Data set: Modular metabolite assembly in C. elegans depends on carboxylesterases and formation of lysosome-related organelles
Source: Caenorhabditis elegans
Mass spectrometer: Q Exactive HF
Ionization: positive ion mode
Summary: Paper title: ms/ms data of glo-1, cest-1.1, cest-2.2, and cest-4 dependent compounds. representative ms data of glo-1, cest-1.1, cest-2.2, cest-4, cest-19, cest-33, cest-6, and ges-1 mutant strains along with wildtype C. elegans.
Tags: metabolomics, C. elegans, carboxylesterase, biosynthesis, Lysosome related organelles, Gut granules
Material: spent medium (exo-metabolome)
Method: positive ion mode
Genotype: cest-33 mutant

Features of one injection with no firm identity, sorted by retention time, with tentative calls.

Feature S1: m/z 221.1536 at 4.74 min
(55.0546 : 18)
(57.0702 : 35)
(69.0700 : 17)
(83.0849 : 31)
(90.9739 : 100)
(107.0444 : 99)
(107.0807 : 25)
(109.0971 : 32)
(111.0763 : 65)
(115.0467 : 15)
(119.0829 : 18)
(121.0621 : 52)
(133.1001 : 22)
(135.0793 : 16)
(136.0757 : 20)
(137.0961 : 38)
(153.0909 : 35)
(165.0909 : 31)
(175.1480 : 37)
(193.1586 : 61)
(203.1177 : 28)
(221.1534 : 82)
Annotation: Ion C14H21O2+, likely [M+H]+ of C14H20O2; structure open. Much of the strong signal is not assigned to this ion.

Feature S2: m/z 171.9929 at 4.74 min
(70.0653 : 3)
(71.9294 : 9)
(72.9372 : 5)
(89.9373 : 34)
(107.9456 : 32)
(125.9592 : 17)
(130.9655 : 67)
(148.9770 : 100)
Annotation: Reads as inorganic or metal-containing ion.

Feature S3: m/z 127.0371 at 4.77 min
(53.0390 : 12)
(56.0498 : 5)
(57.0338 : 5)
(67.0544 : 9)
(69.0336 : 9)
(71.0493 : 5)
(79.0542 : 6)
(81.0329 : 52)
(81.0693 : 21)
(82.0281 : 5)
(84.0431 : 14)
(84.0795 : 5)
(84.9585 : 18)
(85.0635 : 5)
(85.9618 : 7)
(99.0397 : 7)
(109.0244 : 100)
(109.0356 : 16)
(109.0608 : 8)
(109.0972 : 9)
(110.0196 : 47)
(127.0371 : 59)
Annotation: Fragments with one fitting formula: 82.0281 C4H4NO+, 81.0329 C5H5O+, 79.0542 C6H7+, 71.0493 C4H7O+. Formula: undetermined. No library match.

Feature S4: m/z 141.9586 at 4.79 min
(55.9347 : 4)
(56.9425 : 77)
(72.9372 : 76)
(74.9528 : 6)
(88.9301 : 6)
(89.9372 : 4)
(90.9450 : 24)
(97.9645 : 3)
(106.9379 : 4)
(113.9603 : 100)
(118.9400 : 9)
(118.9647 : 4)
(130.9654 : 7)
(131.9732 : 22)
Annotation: Reads as inorganic or metal-containing ion.

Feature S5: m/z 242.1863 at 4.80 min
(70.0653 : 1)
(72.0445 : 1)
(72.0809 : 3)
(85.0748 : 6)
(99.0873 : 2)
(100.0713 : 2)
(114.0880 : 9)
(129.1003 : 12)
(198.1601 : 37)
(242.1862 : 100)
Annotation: Best ion formula, uncertain: C12H24N3O2+. A better scan would help confirm this.
Peak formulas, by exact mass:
- 72.0809: C4H10N+ (loss of C8H14N2O2)
- 85.0748: C4H9N2+ (loss of C8H15NO2)
- 198.1601: C10H20N3O+ (loss of C2H4O)
- 242.1862: precursor

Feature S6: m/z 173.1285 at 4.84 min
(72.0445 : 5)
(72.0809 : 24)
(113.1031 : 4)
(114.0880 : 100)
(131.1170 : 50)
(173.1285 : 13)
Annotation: Composition C8H17N2O2+; not identified further. A better scan would help confirm this. Much of the strong signal is not assigned to this ion.

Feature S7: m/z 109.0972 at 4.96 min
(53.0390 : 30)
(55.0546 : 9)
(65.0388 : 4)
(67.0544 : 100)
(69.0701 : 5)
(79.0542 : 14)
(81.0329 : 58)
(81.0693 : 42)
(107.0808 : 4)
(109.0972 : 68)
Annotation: Formula: undetermined. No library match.

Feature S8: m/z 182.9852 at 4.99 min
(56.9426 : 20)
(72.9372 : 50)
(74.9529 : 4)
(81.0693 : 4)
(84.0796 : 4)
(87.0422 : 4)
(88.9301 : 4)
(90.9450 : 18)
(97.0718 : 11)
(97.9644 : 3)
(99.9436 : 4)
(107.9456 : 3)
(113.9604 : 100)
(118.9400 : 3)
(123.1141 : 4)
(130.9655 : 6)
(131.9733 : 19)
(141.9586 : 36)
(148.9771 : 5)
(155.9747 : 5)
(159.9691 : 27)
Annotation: Reads as inorganic or metal-containing ion.

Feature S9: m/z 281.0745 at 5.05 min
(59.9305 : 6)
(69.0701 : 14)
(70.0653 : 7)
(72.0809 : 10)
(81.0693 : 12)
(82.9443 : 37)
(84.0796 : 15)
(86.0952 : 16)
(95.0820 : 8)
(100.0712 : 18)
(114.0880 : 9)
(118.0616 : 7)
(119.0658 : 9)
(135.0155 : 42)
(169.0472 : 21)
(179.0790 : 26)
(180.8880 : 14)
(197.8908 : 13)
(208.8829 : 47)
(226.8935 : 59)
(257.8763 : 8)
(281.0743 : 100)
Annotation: Best ion formula, uncertain: C10H14N2NaO6+. This ion alone may not settle the call.

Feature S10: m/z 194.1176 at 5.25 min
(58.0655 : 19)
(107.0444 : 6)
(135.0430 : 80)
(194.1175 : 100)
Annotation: Tentatively (4-carboxyphenyl)methyl-trimethylazanium, C[N+](C)(C)Cc1ccc(C(=O)O)cc1 (C11H16NO2, [M]+).
Peak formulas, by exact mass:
- 58.0655: C3H8N+ (loss of C8H8O2)
- 135.0430: C8H7O2+ (loss of C3H9N)
- 194.1175: precursor
Candidates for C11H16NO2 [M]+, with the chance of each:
- (4-carboxyphenyl)methyl-trimethylazanium, C[N+](C)(C)Cc1ccc(C(=O)O)cc1, p=0.58
- (3-carboxyphenyl)methyl-trimethylazanium, C[N+](C)(C)Cc1cccc(C(=O)O)c1, p=0.06
- none of these, p=0.36

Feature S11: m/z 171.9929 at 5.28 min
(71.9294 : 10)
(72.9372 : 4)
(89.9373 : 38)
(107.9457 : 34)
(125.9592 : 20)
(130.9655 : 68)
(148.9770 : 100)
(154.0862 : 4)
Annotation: Reads as inorganic or metal-containing ion.

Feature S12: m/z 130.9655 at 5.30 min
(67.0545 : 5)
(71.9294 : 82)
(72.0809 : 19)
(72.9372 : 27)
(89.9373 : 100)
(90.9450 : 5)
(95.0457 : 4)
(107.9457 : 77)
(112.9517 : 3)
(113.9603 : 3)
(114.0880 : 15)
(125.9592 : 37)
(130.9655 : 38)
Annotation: Reads as inorganic or metal-containing ion.

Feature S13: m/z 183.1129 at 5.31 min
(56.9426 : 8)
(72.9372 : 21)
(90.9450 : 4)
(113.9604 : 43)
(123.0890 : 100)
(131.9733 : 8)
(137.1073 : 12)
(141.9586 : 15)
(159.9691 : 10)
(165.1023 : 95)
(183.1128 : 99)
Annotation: Best ion formula, uncertain: C9H15N2O2+.

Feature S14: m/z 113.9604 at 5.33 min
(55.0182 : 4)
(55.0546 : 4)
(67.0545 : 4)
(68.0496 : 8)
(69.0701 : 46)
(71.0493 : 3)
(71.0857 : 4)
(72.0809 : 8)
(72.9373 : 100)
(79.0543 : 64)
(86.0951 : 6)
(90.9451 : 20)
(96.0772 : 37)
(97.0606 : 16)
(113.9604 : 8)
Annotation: Formula: undetermined. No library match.

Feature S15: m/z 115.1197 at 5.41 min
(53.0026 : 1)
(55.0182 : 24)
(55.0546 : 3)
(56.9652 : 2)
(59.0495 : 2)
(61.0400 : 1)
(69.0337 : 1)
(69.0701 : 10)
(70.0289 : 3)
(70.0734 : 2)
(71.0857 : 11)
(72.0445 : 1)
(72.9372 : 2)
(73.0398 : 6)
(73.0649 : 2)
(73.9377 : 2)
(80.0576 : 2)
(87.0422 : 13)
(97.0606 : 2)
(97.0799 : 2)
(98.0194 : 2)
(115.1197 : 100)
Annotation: Formula: undetermined. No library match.

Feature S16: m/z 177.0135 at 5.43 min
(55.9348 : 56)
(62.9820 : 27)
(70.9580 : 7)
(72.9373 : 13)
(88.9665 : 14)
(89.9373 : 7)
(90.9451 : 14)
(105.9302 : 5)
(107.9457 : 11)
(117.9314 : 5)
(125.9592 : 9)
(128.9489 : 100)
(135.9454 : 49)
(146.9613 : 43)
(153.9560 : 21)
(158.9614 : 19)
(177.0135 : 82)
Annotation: Reads as inorganic or metal-containing ion.

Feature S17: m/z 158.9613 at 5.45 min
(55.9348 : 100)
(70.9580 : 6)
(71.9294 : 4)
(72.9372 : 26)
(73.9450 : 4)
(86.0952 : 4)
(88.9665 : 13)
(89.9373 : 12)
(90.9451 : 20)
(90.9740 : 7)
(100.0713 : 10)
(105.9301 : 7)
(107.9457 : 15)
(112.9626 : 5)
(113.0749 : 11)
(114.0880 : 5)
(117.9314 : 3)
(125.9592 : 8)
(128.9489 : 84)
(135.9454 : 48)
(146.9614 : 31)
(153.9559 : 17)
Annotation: Reads as inorganic or metal-containing ion.

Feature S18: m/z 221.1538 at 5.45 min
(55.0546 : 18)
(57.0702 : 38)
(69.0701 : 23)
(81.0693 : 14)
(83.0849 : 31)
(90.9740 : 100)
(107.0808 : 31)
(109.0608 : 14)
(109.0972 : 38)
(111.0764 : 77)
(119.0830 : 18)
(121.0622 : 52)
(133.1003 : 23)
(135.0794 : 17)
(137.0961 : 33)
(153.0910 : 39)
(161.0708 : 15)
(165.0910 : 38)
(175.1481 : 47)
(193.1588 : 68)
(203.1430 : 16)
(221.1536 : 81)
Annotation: Ion C14H21O2+, likely [M+H]+ of C14H20O2; structure open.
Peak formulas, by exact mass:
- 55.0546: C4H7+ (loss of C10H14O2)
- 57.0702: C4H9+ (loss of C10H12O2)
- 69.0701: C5H9+ (loss of C9H12O2)
- 81.0693: C6H9+ (loss of C8H12O2)
- 83.0849: C6H11+ (loss of C8H10O2)
- 133.1003: C10H13+ (loss of C4H8O2)
- 135.0794: C9H11O+ (loss of C5H10O)
- 137.0961: C9H13O+ (loss of C5H8O)
- 153.0910: C9H13O2+ (loss of C5H8)
- 165.0910: C10H13O2+ (loss of C4H8)
- 175.1481: C13H19+ (loss of CH2O2)
- 193.1588: C13H21O+ (loss of CO)
- 203.1430: C14H19O+ (loss of H2O)
- 221.1536: precursor
Candidates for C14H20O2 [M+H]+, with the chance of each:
- 2,6-Di-tert-butyl-1,4-benzoquinone, CC(C)(C)C1=CC(=O)C=C(C(C)(C)C)C1=O, p=0.22
- 3,5-Di-tert-butyl-o-benzoquinone, CC(C)(C)C1=CC(=O)C(=O)C(C(C)(C)C)=C1, p=0.07
- CC(C)(C)C1=CC(=O)C(C(C)(C)C)=CC1=O, p=0.05
- none of these, p=0.66

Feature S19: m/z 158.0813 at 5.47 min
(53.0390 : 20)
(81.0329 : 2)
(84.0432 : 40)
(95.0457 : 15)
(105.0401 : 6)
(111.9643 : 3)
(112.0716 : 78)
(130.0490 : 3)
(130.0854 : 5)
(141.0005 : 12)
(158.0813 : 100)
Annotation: Best ion formula, uncertain: C7H12NO3+. This spectrum alone may not be enough to confirm it.

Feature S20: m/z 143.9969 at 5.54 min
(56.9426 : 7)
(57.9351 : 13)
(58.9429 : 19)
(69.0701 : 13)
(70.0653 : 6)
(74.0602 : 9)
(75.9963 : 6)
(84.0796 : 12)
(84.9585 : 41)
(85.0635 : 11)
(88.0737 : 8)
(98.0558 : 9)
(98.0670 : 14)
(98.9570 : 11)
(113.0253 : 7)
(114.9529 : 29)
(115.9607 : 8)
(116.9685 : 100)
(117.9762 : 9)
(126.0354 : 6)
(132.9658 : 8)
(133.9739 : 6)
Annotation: Reads as inorganic or metal-containing ion. A better scan would help confirm this.

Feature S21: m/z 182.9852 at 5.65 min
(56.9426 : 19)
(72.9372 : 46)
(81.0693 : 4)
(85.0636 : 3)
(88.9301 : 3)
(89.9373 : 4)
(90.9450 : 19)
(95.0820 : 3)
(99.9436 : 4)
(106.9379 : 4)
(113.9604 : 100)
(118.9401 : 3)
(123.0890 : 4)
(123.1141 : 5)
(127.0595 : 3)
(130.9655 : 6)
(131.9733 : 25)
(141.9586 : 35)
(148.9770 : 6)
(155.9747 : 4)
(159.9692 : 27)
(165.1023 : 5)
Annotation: Reads as inorganic or metal-containing ion.

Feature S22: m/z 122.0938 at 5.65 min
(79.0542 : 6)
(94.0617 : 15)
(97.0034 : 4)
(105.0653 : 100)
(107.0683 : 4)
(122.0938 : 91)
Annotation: Mass differences fit C2H4 to 94.0617. Fragments with one fitting formula: 105.0653 C3H9N2O2+. Formula: undetermined. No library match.
